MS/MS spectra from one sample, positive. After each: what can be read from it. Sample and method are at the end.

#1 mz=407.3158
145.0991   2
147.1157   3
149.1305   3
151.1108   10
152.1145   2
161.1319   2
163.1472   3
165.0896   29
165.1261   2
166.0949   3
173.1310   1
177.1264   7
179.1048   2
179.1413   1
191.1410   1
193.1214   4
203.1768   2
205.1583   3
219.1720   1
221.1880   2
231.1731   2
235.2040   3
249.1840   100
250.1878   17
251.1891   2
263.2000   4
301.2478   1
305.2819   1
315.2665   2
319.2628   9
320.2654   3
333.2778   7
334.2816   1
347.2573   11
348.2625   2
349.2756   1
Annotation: Likely formula C25H42O4 ([M+H]+, ion C25H43O4+). Confidence 0.80. Retention time: 328 s.
Peak assignments: 177.1264 = C12H17O+; 249.1840 = C16H25O2+; 263.2000 = C17H27O2+; 319.2628 = C21H35O2+ (loss of C4H8O2); 347.2573 = C22H35O3+ (loss of C3H8O)

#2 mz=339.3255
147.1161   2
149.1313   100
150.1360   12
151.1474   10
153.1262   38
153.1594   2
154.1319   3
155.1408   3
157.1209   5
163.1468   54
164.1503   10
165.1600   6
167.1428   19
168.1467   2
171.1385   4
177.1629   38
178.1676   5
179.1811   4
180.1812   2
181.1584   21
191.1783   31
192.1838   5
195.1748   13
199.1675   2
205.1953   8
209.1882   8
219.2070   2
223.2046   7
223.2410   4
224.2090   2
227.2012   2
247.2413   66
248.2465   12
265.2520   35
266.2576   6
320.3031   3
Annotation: Likely formula C22H42O2 ([M+H]+, ion C22H43O2+). Class: Fatty Acyls. A better scan would help confirm this. Confidence 0.70. Retention time: 322 s.
Peak assignments: 151.1474 = C11H19+; 167.1428 = C11H19O+; 181.1584 = C12H21O+; 195.1748 = C13H23O+; 223.2046 = C15H27O+; 265.2520 = C18H33O+ (loss of C4H10O)

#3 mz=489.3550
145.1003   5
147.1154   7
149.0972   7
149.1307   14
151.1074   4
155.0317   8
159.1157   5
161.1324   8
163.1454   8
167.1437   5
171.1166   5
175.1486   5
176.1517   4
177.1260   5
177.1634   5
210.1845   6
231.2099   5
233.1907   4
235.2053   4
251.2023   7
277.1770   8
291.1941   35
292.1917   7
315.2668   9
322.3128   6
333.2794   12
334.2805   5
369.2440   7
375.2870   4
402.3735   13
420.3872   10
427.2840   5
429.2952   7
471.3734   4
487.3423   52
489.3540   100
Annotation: Low-mass fragments fit 171.1166 C13H15+. Retention time: 316 s.

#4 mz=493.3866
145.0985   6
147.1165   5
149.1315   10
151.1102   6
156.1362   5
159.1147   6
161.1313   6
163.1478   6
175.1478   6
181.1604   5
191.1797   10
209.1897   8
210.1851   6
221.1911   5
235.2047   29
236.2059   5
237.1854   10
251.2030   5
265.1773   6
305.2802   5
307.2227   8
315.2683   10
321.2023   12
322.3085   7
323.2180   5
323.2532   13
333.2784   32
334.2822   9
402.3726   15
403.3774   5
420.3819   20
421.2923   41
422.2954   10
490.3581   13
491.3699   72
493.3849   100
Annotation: Best ion formula, uncertain: C30H53O5+. A better scan would help confirm this. Retention time: 317 s.

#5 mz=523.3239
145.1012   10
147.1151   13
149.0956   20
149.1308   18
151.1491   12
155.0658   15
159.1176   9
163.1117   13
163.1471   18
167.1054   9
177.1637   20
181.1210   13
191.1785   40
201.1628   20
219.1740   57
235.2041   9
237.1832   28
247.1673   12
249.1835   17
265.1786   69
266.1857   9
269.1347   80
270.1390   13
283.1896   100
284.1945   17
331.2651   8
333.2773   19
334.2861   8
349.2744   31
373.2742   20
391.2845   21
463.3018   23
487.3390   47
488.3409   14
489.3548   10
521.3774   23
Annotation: Likely formula C27H48O8 ([M+Na]+, ion C27H48NaO8+). A better scan would help confirm this. Confidence 0.80. Retention time: 307 s.
Peak assignments: 149.0956 = C10H13O+; 163.1117 = C11H15O+; 167.1054 = C10H15O2+; 181.1210 = C11H17O2+; 191.1785 = C14H23+; 201.1628 = C15H21+; 219.1740 = C15H23O+; 235.2041 = C16H27O+; 237.1832 = C13H26NaO2+; 247.1673 = C14H24NaO2+; 249.1835 = C16H25O2+; 265.1786 = C16H25O3+; 269.1347 = C12H22NaO5+; 283.1896 = C16H27O4+; 349.2744 = C22H37O3+; 373.2742 = C24H37O3+; 391.2845 = C24H39O4+; 463.3018 = C25H44NaO6+ (loss of C2H4O2)
Chance of each structure for C27H48O8 [M+Na]+: 2,3-diacetyloxypropyl 12-acetyloxyoctadecanoate, CCCCCCC(CCCCCCCCCCC(=O)OCC(COC(C)=O)OC(C)=O)OC(C)=O (0.27); 1,3-diacetyloxypropan-2-yl 12-acetyloxyoctadecanoate, CCCCCCC(CCCCCCCCCCC(=O)OC(COC(C)=O)COC(C)=O)OC(C)=O (0.05); CCCCCCCC(CCCCCCCCCC(=O)OCC(COC(C)=O)OC(C)=O)OC(C)=O (0.05); something else (0.63)

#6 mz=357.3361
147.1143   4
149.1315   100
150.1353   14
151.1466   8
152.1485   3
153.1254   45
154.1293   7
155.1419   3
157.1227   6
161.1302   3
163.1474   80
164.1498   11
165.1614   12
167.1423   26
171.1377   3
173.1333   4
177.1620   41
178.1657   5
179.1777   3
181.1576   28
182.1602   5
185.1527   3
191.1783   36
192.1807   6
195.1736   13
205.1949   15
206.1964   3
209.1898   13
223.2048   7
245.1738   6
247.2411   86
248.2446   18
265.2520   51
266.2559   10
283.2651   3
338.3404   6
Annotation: Likely formula C22H44O3 ([M+H]+, ion C22H45O3+). Retention time: 323 s.

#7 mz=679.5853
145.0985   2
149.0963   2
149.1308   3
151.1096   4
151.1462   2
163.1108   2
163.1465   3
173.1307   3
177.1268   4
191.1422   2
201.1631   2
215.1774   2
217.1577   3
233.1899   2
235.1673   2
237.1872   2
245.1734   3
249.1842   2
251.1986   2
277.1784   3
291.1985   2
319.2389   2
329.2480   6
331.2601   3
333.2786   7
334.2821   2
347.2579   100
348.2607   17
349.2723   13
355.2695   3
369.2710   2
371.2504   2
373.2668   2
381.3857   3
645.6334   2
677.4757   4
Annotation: Best ion formula, uncertain: C40H80NaO6+. A better scan would help confirm this. Retention time: 327 s.

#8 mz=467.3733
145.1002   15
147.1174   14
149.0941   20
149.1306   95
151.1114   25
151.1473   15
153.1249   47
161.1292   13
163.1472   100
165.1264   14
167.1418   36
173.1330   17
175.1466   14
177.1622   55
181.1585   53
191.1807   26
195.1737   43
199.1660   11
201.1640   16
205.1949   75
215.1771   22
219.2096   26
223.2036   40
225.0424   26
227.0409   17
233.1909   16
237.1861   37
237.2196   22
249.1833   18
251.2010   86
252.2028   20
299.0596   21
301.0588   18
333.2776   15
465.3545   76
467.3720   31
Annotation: Best ion formula, uncertain: C28H51O5+. Retention time: 326 s.

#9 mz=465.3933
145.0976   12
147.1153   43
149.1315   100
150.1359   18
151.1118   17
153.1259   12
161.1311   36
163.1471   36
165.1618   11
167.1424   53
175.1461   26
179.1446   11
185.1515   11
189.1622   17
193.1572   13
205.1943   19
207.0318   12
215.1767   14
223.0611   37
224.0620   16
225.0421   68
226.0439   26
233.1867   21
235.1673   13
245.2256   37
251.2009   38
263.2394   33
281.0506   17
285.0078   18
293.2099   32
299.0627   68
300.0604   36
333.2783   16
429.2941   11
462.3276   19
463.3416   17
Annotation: No annotation. Retention time: 319 s.

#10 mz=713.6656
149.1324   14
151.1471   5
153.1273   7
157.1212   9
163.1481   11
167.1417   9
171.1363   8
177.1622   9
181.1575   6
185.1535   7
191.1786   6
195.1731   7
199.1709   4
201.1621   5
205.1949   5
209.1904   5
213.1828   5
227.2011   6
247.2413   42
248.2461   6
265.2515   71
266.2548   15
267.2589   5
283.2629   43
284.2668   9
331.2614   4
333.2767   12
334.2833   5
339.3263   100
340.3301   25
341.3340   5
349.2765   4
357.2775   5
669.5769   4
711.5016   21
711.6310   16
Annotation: Best ion formula, uncertain: C44H89O6+. Confidence 0.81. Retention time: 323 s.
Peak assignments: 151.1471 = C11H19+; 157.1212 = C9H17O2+; 167.1417 = C11H19O+; 181.1575 = C12H21O+; 185.1535 = C11H21O2+; 191.1786 = C14H23+; 195.1731 = C13H23O+; 205.1949 = C15H25+; 209.1904 = C14H25O+; 227.2011 = C14H27O2+; 247.2413 = C18H31+; 265.2515 = C18H33O+; 283.2629 = C18H35O2+; 331.2614 = C22H35O2+; 339.3263 = C22H43O2+

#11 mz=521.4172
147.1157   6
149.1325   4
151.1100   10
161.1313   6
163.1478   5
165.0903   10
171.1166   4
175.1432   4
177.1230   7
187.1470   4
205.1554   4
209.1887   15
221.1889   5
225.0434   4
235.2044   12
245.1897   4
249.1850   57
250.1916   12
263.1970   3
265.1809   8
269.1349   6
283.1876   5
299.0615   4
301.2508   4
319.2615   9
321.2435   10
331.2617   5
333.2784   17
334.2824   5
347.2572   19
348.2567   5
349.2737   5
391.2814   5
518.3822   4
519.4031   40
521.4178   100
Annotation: Low-mass fragments fit 171.1166 C13H15+. Retention time: 327 s.

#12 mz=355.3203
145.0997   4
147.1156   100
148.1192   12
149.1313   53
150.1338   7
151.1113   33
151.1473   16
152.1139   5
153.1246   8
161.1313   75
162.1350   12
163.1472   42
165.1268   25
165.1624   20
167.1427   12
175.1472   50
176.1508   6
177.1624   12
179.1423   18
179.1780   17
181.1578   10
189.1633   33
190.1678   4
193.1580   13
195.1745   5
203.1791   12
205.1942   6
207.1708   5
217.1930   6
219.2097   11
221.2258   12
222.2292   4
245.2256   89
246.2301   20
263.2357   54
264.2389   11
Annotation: Likely formula C22H42O3 ([M+H]+, ion C22H43O3+). A better scan would help confirm this. Confidence 0.73. Retention time: 300 s.
Peak assignments: 151.1473 = C11H19+; 165.1268 = C11H17O+; 167.1427 = C11H19O+; 179.1423 = C12H19O+; 181.1578 = C12H21O+; 189.1633 = C14H21+; 193.1580 = C13H21O+; 195.1745 = C13H23O+; 221.2258 = C16H29+

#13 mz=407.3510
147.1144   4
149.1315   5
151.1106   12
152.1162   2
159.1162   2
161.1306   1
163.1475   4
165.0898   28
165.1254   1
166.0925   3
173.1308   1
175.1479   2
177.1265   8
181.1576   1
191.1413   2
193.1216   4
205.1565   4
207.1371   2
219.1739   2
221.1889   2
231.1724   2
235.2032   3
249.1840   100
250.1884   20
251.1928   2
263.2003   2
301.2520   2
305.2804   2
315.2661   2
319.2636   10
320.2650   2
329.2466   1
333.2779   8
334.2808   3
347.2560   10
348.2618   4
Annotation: Best ion formula, uncertain: C26H47O3+. Another ion of the same compound would help confirm this. Confidence 0.60. Retention time: 326 s.
Peak assignments: 165.0898 = C10H13O2+; 177.1265 = C12H17O+; 249.1840 = C16H25O2+; 319.2636 = C21H35O2+ (loss of C5H12O)

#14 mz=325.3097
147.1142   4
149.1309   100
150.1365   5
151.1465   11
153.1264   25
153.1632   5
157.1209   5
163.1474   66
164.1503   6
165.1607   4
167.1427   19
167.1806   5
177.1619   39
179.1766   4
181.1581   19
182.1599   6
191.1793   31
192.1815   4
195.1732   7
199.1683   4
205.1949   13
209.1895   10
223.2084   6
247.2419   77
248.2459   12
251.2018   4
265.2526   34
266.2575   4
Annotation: Likely formula C21H40O2 ([M+H]+, ion C21H41O2+). Class: Fatty Acyls. Confidence 0.91. Retention time: 300 s.
Peak assignments: 153.1632 = C11H21+; 167.1427 = C11H19O+; 181.1581 = C12H21O+; 195.1732 = C13H23O+; 199.1683 = C12H23O2+; 209.1895 = C14H25O+; 247.2419 = C18H31+ (loss of C3H10O2); 265.2526 = C18H33O+ (loss of C3H8O)

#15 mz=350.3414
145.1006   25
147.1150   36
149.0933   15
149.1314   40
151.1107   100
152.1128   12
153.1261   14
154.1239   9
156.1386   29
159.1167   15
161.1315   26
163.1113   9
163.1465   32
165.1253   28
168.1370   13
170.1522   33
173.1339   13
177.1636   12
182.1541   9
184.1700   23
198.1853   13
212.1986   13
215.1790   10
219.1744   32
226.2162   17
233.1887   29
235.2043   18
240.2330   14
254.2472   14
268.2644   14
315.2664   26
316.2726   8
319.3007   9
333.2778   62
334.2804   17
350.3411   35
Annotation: Best ion formula, uncertain: C23H44NO+. Retention time: 329 s.

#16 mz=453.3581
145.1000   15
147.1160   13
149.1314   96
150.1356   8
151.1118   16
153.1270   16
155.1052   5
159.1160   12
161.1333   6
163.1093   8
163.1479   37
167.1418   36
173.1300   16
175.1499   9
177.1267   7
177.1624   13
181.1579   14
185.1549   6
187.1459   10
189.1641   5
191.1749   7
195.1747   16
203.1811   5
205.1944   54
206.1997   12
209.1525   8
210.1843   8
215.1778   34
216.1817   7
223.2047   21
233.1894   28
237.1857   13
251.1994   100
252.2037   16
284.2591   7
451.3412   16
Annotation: Best ion formula, uncertain: C27H49O5+. Confidence 0.90. Retention time: 308 s.
Peak assignments: 159.1160 = C12H15+; 167.1418 = C11H19O+; 177.1267 = C12H17O+; 181.1579 = C12H21O+; 189.1641 = C14H21+; 195.1747 = C13H23O+; 205.1944 = C15H25+; 209.1525 = C13H21O2+; 223.2047 = C15H27O+; 233.1894 = C16H25O+; 251.1994 = C16H27O2+

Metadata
Instrument: maXis
Preparation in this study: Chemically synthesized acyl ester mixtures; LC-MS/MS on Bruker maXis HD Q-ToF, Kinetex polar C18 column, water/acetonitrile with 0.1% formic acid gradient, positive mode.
Sample: run type: standard; material: synthetic acyl ester mixture with fatty acid C22:2; method: LC-MS/MS, maXis Q-ToF, positive mode
Study: Synthetic mixtures of acyl esters
